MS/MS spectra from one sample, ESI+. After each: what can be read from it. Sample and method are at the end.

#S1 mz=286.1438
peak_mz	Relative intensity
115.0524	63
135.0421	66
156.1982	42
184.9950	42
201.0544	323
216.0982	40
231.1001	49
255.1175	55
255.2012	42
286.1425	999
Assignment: Composition C17H20NO3+; not identified further. Retention 227 s.

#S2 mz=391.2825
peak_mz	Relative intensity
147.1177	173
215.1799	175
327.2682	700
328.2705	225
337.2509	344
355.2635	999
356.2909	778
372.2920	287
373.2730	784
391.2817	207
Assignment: Neutral losses: 3 H2O to 337.2509. [M+H]+ of C24H38O4; probably 12-Ketolithocholic acid, CC(CCC(=O)O)C1CCC2C3CCC4CC(O)CCC4(C)C3CC(=O)C12C or a near isomer. Likely class: Steroids and steroid derivatives. Retention 222 s.
Candidates for C24H38O4 [M+H]+, with the chance of each: 12-Ketolithocholic acid, CC(CCC(=O)O)C1CCC2C3CCC4CC(O)CCC4(C)C3CC(=O)C12C, p=0.23; 3beta-Hydroxy-11-oxo-5beta-cholan-24-oic Acid, CC(CCC(=O)O)C1CCC2C3CCC4CC(O)CCC4(C)C3C(=O)CC12C, p=0.08; CC(CCC(=O)O)C1CCC2C3CCC4CCCCC4(C)C3C(=O)C(O)C12C, p=0.07; 7beta-Hydroxy-12-oxo-5beta-cholan-24-oic Acid, CC(CCC(=O)O)C1CCC2C3C(O)CC4CCCCC4(C)C3CC(=O)C12C, p=0.05; something else, p=0.57

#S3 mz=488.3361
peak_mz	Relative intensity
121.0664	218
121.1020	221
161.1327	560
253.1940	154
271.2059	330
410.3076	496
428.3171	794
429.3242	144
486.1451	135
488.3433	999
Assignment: Low-mass fragments fit 161.1327 C12H17+. No confident formula. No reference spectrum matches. Retention 194 s.

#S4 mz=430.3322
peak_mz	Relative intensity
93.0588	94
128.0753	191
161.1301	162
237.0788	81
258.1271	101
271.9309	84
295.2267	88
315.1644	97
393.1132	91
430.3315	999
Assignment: Tentative composition C27H44NO3+. Retention 174 s.

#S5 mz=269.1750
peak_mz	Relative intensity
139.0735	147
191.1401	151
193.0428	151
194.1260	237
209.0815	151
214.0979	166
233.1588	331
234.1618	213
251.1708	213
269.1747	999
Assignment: Tentative composition C15H25O4+. Some main peaks are unassigned, so the spectrum may be mixed. Retention 141 s.

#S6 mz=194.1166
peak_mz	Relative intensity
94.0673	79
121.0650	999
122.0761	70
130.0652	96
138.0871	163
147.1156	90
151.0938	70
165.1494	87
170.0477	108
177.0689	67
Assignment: Tentative composition C11H16NO2+. A better scan would help confirm this. Retention 142 s.

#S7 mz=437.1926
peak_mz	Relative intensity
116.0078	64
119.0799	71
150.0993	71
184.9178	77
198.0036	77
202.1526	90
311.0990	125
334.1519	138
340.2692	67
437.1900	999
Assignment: Tentative composition C24H30NaO6+. A better scan would help confirm this. Retention 239 s.

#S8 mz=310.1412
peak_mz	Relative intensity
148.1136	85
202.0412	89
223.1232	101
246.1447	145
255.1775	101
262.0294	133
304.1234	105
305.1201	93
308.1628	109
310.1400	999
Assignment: Tentative composition C17H19F3NO+. Retention 191 s.

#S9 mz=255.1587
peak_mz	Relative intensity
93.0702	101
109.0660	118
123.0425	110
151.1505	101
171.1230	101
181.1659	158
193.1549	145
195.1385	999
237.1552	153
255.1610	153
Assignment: Assigned ions: 195.1385 C12H19O2+, 93.0702 C7H9+. Tentative composition C14H23O4+. Retention 204 s.

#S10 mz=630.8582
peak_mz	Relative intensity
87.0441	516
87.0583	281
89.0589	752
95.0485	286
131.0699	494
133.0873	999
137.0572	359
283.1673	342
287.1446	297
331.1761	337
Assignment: Low-mass fragments fit 89.0589 C4H9O2+, 87.0441 C4H7O2+. No confident formula. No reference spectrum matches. Retention 163 s.

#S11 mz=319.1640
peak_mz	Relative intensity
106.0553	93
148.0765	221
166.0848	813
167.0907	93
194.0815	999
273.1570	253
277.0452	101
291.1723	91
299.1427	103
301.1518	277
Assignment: Neutral losses: H2O to 301.1518, CH2O2 to 273.1570. Main product ions: 301.1518 C17H21N2O3+, 273.1570 C16H21N2O2+, 194.0815 C10H12NO3+, 166.0848 C9H12NO2+. Likely formula C17H22N2O4 ([M+H]+, ion C17H23N2O4+). Retention 166 s.
Candidates for C17H22N2O4 [M+H]+, with the chance of each: CCc1c(Cc2[nH]c(C(=O)O)c(C)c2CC)[nH]c(C(=O)O)c1C, p=0.19; something else, p=0.81

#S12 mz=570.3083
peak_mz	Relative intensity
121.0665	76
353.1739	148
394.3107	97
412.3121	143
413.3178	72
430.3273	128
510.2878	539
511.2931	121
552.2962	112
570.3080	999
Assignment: Neutral losses: H2O to 552.2962, C2H4O2 to 510.2878. Likely formula C29H47NO8S ([M+H]+, ion C29H48NO8S+). A better scan would help confirm this. Retention 172 s.

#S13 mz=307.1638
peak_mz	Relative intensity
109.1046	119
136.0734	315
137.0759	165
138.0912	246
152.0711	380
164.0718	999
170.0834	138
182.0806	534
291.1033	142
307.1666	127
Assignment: Tentative composition C16H23N2O4+. A better scan would help confirm this. Retention 157 s.

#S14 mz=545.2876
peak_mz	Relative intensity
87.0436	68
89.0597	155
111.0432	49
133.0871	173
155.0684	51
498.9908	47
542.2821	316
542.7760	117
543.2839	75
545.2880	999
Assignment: Low-mass fragments fit 89.0597 C4H9O2+, 87.0436 C4H7O2+. No confident formula. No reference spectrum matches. Retention 159 s.

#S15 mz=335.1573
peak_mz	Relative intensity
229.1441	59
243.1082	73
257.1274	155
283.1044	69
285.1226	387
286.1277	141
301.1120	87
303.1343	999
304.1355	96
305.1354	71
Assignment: Likely formula C17H22N2O5 ([M+H]+, ion C17H23N2O5+). A better scan would help confirm this. Retention 168 s.

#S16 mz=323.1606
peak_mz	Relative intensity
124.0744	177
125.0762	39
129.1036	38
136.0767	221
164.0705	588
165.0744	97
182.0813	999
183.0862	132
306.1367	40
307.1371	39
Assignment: Peaks explained: 182.0813 C9H12NO3+, 164.0705 C9H10NO2+, 124.0744 C7H10NO+. Tentative composition C16H23N2O5+. Retention 152 s.

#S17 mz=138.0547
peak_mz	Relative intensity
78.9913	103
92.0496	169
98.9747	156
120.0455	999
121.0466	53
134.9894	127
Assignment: Neutral losses: CH2O2 to 92.0496. Composition C7H8NO2+; not identified further. A better scan would help confirm this. Retention 109 s.

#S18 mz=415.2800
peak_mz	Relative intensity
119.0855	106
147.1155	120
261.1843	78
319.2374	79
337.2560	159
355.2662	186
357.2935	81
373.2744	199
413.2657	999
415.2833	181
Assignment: Composition C24H40NaO4+; not identified further. A better scan would help confirm this. Retention 252 s.

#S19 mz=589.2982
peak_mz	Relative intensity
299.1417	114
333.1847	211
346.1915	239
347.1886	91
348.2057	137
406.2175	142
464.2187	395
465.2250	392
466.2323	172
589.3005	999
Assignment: Likely formula C33H40N4O6 ([M+H]+, ion C33H41N4O6+). Retention 185 s.
Candidates for C33H40N4O6 [M+H]+, with the chance of each: CC=C1C(=CC2=NC(=Cc3[nH]c(CC4NC(=O)C(CC)=C4C)c(C)c3CCC(=O)O)C(CCC(=O)O)=C2C)NC(=O)C1C (in silico), p=0.10; something else, p=0.90

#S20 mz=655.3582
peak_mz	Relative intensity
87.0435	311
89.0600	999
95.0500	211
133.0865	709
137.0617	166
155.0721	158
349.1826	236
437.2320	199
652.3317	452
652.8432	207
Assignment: Low-mass fragments fit 89.0600 C4H9O2+, 87.0435 C4H7O2+. No confident formula. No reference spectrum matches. Retention 164 s.

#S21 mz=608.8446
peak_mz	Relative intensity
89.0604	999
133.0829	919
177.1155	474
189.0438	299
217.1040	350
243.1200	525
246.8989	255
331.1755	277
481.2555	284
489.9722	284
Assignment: Low-mass fragments fit 89.0604 C4H9O2+. No confident formula. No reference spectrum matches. Retention 163 s.

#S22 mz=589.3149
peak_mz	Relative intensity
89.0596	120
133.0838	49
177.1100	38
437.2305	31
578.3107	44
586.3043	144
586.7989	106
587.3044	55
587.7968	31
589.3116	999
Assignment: Low-mass fragments fit 89.0596 C4H9O2+. No confident formula. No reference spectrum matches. Retention 161 s.

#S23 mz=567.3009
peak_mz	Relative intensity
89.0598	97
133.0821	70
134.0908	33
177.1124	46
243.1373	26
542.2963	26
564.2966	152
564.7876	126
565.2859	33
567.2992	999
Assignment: Tentative composition C24H48NaO13+. This ion alone may not settle the call. Retention 160 s.

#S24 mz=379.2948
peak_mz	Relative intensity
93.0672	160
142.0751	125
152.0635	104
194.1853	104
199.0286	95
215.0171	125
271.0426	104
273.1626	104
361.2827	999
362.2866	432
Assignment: Neutral losses: H2O to 361.2827. Tentative composition C22H39N2O3+. Retention 193 s.

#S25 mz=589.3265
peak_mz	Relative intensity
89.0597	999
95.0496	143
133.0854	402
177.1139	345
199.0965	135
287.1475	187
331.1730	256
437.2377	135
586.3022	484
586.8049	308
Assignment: Low-mass fragments fit 95.0496 C6H7O+, 89.0597 C4H9O2+. No confident formula. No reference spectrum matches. Retention 162 s.

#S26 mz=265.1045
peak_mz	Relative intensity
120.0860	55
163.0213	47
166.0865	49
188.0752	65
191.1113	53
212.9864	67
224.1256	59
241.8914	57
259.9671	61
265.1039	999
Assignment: Composition C12H18NaO5+; not identified further. This ion alone may not settle the call. Retention 149 s.

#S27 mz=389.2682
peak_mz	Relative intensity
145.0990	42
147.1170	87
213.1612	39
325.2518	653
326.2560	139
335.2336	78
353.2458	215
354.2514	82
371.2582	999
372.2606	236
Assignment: Neutral losses: H2O to 371.2582, 2 H2O to 353.2458, CH2O2 + H2O to 325.2518. [M+H]+ of C24H36O4; a weak lead is 3,12-Diketocholanic acid, CC(CCC(=O)O)C1CCC2C3CCC4CC(=O)CCC4(C)C3CC(=O)C12C or something close to it. Retention 237 s.
Candidates for C24H36O4 [M+H]+, with the chance of each: 3,12-Diketocholanic acid, CC(CCC(=O)O)C1CCC2C3CCC4CC(=O)CCC4(C)C3CC(=O)C12C, p=0.32; 7,12-Dioxo-5beta-cholan-24-oic acid, CC(CCC(=O)O)C1CCC2C3C(=O)CC4CCCCC4(C)C3CC(=O)C12C, p=0.05; something else, p=0.63

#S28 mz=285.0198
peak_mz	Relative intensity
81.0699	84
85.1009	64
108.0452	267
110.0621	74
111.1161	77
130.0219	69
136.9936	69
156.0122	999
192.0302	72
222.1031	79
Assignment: Main product ions: 136.9936 C3H6ClN2S+, 81.0699 C6H9+. Composition C10H10ClN4O2S+; not identified further. Retention 152 s.

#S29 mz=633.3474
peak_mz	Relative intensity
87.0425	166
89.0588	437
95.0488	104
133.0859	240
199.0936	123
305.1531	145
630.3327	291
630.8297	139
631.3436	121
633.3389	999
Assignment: Low-mass fragments fit 133.0859 C6H13O3+, 89.0588 C4H9O2+. No confident formula. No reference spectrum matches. Retention 163 s.

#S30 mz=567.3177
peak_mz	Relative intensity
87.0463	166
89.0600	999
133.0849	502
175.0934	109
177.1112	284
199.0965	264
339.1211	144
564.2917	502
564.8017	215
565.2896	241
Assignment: Tentative composition C25H52NaO10S+. The call may need more than this one scan. Retention 161 s.
Candidates for C25H52O10S [M+Na]+, with the chance of each: CCCCCCCCCCCCCOCCOCCOCCOCCOCCOCCOS(=O)(=O)O, p=0.28; something else, p=0.72

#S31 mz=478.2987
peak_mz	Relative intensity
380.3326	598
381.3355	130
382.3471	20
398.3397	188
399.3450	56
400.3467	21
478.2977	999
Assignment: Neutral losses: SO3 to 398.3397. Tentative composition C27H44NO4S+. Retention 179 s.

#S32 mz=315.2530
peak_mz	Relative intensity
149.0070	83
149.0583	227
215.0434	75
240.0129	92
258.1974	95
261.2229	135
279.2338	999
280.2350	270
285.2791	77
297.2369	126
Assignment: Likely formula C18H34O4 ([M+H]+, ion C18H35O4+). Retention 225 s.

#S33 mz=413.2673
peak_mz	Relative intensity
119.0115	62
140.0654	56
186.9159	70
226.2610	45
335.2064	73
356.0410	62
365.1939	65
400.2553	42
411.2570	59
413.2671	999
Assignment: Tentative composition C24H38NaO4+. A better scan would help confirm this. Retention 234 s.

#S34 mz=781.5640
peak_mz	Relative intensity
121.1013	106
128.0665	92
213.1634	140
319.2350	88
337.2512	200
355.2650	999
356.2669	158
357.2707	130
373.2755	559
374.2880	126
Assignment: Composition C48H77O8+; not identified further. A better scan would help confirm this. Retention 253 s.

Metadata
Species: Homo sapiens
MS platform: maXis
Sample metadata: extract: methanol-water (1:1); material: feces; clinical group: healthy; method: reverse phase C18, ESI positive, maXis II
Data set: twin study
